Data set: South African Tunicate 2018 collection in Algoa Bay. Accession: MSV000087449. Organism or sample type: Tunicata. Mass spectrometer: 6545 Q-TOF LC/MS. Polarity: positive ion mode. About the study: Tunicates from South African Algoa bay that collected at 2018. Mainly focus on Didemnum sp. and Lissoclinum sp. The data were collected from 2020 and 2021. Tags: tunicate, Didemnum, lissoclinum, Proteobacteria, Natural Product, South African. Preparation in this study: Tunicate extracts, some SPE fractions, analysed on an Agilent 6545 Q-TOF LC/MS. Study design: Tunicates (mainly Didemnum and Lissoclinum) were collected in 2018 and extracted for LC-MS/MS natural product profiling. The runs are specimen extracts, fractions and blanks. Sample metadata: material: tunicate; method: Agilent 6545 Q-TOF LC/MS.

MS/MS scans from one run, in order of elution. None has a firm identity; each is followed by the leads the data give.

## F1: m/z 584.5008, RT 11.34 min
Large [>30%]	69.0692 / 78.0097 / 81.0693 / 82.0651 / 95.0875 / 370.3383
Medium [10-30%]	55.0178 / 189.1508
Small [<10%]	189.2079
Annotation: Likely the lipid Cer 36:3;O2 (C36H67NO3, [M+Na]+). Another ion of the same compound would help confirm this. Estimated probability 0.74.
Peaks: 189.1508 C13H19N+•; 82.0651 C5H8N+; 81.0693 C6H9+; 69.0692 C5H9+; 55.0178 C3H3O+

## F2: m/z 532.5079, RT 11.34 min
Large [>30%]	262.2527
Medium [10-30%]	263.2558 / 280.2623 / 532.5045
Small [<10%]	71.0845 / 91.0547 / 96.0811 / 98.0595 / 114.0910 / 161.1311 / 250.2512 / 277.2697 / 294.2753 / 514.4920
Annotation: Tentatively the lipid Cer 35:2;O2 (C35H67NO3, [M+H-H2O]+). Estimated probability 0.58.
Peaks: 532.5045 C35H66NO2+ (precursor); 280.2623 C18H34NO+; 262.2527 C18H32N+; 91.0547 C7H7+

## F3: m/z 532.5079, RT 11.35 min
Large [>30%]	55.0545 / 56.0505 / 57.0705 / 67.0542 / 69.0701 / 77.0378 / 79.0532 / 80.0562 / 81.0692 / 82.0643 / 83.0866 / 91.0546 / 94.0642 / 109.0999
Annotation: Ion formula C35H66NO2+; adduct and structure open. This scan alone may not settle the call. Estimated probability 0.91.
Peaks: 94.0642 C6H8N+; 91.0546 C7H7+; 82.0643 C5H8N+; 81.0692 C6H9+; 79.0532 C6H7+; 77.0378 C6H5+; 69.0701 C5H9+; 67.0542 C5H7+; 57.0705 C4H9+; 55.0545 C4H7+

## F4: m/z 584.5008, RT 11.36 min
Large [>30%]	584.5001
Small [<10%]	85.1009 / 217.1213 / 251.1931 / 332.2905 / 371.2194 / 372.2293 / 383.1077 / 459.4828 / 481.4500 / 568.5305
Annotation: Ion formula probably C36H67NNaO3+. Another ion of the same compound would help confirm this.

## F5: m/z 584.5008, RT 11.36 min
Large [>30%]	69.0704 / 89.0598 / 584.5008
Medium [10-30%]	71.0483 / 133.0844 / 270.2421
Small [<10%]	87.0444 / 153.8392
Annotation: Tentatively the lipid Cer 36:3;O2 (C36H67NO3, [M+Na]+). Another ion of the same compound would help confirm this. Estimated probability 0.60.
Peaks: 584.5008 C36H67NNaO3+ (precursor); 270.2421 C16H32NO2+; 87.0444 C4H7O2+; 71.0483 C4H7O+; 69.0704 C5H9+

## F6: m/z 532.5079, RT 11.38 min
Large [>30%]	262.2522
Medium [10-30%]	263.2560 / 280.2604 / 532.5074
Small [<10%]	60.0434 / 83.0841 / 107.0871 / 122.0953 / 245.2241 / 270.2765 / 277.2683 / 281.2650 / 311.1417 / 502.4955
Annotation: Ion formula C35H66NO2+; adduct and structure open. This scan alone may not settle the call. Estimated probability 0.92.
Peaks: 532.5074 C35H66NO2+ (precursor); 502.4955 C34H64NO+ (loss of CH2O); 262.2522 C18H32N+; 60.0434 C2H6NO+

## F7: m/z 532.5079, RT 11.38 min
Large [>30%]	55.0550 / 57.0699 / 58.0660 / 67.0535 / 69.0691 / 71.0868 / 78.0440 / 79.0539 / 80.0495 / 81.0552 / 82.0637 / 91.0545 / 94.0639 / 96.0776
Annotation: Ion formula C35H66NO2+; adduct and structure open. This scan alone may not settle the call. Estimated probability 0.91.
Peaks: 91.0545 C7H7+; 80.0495 C5H6N+; 79.0539 C6H7+; 69.0691 C5H9+; 67.0535 C5H7+; 58.0660 C3H8N+; 57.0699 C4H9+; 55.0550 C4H7+

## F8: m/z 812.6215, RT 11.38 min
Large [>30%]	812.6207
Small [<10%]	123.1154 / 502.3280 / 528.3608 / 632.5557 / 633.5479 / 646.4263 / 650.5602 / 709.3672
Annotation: Ion C44H87NNaO10+, likely [M+Na]+ of C44H87NO10; structure open. This scan alone may not settle the call. Estimated probability 0.76.
Peaks: 812.6207 C44H87NNaO10+ (precursor); 632.5557 C38H75NNaO4+

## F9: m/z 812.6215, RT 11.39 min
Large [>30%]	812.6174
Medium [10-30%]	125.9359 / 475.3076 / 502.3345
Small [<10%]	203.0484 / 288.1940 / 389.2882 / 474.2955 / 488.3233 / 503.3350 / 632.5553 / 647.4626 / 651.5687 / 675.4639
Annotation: Ion formula probably C44H87NNaO10+. This scan alone may not settle the call.

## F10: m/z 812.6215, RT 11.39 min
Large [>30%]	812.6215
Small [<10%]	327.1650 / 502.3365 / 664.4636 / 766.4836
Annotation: Ion formula probably C44H87NNaO10+. This scan alone may not settle the call.

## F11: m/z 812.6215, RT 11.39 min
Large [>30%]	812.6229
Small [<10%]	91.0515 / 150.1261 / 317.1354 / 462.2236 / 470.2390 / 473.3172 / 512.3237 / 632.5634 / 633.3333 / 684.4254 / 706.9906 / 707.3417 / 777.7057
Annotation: Ion formula probably C44H87NNaO10+. This scan alone may not settle the call.

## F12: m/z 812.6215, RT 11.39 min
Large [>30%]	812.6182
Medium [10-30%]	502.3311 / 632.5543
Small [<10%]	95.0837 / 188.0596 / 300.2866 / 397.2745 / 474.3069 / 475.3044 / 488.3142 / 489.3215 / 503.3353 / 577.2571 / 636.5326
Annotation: Ion formula probably C44H87NNaO10+. This scan alone may not settle the call.

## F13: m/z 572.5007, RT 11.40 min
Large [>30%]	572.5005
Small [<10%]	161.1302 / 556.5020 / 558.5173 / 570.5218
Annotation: Likely inorganic or metal-containing ion. Estimated probability 0.65.

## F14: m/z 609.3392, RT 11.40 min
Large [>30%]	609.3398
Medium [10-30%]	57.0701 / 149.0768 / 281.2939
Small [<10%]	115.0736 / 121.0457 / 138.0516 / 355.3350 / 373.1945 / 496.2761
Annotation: Ion formula probably C34H50NaO8+. This scan alone may not settle the call.

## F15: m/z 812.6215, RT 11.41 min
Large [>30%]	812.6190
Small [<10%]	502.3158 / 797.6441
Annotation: Ion formula probably C44H87NNaO10+. This scan alone may not settle the call.

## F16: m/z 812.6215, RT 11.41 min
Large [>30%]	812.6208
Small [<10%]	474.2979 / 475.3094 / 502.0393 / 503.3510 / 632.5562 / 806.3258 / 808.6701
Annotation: Ion formula probably C44H87NNaO10+. This scan alone may not settle the call.

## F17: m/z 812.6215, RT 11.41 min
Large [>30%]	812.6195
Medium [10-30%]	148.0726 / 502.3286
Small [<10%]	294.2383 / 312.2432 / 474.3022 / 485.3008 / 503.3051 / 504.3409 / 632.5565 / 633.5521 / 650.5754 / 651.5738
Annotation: Ion C44H87NNaO10+, likely [M+Na]+ of C44H87NO10; structure open. This scan alone may not settle the call. Estimated probability 0.74.
Peaks: 812.6195 C44H87NNaO10+ (precursor); 632.5565 C38H75NNaO4+; 474.3022 C22H45NNaO8+; 148.0726 C7H11NNaO+

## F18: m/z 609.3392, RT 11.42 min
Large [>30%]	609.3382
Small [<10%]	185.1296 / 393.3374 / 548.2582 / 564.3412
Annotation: Ion formula probably C34H50NaO8+. Estimated probability 0.85.
Peaks: 609.3382 C34H50NaO8+ (precursor); 564.3412 C33H49NaO6+•; 393.3374 C25H45O3+

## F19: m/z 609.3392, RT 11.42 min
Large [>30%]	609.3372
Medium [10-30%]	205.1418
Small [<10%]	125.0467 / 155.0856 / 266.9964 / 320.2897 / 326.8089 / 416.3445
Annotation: Ion formula probably C34H50NaO8+. This scan alone may not settle the call.

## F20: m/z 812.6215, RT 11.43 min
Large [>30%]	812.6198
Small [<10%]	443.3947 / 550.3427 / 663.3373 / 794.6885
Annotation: Ion formula probably C44H87NNaO10+. This scan alone may not settle the call.

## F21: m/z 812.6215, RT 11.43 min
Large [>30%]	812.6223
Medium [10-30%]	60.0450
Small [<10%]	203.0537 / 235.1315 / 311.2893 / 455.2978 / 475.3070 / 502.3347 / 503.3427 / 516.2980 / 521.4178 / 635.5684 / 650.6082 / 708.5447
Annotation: Ion formula probably C44H87NNaO10+. This scan alone may not settle the call. Estimated probability 0.81.
Peaks: 812.6223 C44H87NNaO10+ (precursor); 521.4178 C30H58NaO5+; 455.2978 C23H44NaO7+; 203.0537 C8H11O6+; 60.0450 C2H6NO+

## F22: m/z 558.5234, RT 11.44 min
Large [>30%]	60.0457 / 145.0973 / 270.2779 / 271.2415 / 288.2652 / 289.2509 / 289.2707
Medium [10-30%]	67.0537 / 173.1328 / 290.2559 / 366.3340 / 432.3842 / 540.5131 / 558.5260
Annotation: Ion formula probably C37H68NO2+. This scan alone may not settle the call.

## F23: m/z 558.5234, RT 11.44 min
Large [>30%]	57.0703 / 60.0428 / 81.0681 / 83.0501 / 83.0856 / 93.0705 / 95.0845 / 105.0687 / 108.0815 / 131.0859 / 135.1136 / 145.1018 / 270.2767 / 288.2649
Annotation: Ion formula probably C37H68NO2+. This scan alone may not settle the call.

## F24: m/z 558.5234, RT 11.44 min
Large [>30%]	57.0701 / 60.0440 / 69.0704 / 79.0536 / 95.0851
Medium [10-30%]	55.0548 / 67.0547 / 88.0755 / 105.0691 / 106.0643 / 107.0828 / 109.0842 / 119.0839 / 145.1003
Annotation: Ion formula probably C37H68NO2+. This scan alone may not settle the call. Estimated probability 0.69.
Peaks: 145.1003 C11H13+; 106.0643 C7H8N+; 105.0691 C8H9+; 95.0851 C7H11+; 88.0755 C4H10NO+; 79.0536 C6H7+; 69.0704 C5H9+; 67.0547 C5H7+; 60.0440 C2H6NO+; 57.0701 C4H9+; 55.0548 C4H7+

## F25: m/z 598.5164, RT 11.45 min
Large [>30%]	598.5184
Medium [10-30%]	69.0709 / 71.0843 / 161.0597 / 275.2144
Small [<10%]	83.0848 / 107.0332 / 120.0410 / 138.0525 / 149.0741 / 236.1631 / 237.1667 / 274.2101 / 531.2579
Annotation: Low-mass fragments fit 107.0332 C3H7O4+, 83.0848 C6H11+.

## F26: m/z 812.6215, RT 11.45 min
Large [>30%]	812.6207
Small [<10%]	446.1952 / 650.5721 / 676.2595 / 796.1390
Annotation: Ion formula probably C44H87NNaO10+.

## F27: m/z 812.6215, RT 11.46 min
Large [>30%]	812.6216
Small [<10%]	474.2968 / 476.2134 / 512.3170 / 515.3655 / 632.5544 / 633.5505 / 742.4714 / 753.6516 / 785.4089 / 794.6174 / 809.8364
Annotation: Ion formula probably C44H87NNaO10+. This scan alone may not settle the call.

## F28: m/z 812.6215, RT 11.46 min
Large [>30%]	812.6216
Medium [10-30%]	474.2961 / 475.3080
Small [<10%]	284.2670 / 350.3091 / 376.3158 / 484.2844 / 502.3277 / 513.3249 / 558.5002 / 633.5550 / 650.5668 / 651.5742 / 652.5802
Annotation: Ion formula probably C44H87NNaO10+. This scan alone may not settle the call.

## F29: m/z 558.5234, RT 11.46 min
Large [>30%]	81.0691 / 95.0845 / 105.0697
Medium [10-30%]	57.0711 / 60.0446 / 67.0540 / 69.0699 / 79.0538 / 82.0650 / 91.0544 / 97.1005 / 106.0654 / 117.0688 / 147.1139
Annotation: Ion formula probably C37H68NO2+. This scan alone may not settle the call. Estimated probability 0.73.
Peaks: 106.0654 C7H8N+; 105.0697 C8H9+; 97.1005 C7H13+; 95.0845 C7H11+; 91.0544 C7H7+; 82.0650 C5H8N+; 81.0691 C6H9+; 79.0538 C6H7+; 69.0699 C5H9+; 67.0540 C5H7+; 60.0446 C2H6NO+
